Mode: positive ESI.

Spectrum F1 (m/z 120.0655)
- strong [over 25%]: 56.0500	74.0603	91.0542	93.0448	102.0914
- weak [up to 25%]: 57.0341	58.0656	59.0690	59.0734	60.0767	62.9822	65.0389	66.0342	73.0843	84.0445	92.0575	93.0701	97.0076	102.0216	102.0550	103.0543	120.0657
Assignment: [M+H]+ of C4H9NO3; best candidate, uncertain: threonine, CC(O)C(N)C(=O)O. This spectrum alone may not be enough to confirm it. Observed at 16 s.
Chance of each structure for C4H9NO3 [M+H]+: threonine, CC(O)C(N)C(=O)O: 0.55; not listed: 0.45

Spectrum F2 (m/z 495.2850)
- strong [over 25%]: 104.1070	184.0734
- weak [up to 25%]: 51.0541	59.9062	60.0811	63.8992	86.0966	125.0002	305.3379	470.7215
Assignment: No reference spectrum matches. Ranked ion formulas (unconfirmed): C29H39N2O5+ (66% of fragment height). Fragments with one fitting formula: 104.1070 C5H14NO+, 86.0966 C5H12N+. Often a marker: 104.1070 (choline); isomers are possible. Observed at 368 s.

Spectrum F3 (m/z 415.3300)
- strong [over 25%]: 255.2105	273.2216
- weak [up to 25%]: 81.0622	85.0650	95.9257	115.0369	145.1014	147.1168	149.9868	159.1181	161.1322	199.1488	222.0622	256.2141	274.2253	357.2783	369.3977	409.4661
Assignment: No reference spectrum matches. No confident formula. Fragments with one fitting formula: 161.1322 C12H17+, 147.1168 C11H15+, 145.1014 C11H13+, 85.0650 C5H9O+. Observed at 389 s.

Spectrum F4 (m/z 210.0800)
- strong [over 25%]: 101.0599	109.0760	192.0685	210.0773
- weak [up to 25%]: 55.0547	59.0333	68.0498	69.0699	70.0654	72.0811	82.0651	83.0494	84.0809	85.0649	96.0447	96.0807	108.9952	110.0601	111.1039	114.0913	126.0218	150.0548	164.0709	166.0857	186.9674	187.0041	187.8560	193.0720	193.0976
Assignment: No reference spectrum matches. No confident formula. Neutral losses: H2O to 192.0685. Fragments with one fitting formula: 109.0760 C6H9N2+, 101.0599 C5H9O2+, 96.0807 C6H10N+, 84.0809 C5H10N+, 55.0547 C4H7+. Observed at 21 s.

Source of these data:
Organism: Rattus norvegicus
Acquired on: Q Exactive
This injection: extract: 50% MeOH; setting: site MI; material: cecum; method: C18 reverse phase, positive mode, Q Exactive
Data set: CMI - SEED - Cecum Metabolomics
Accession: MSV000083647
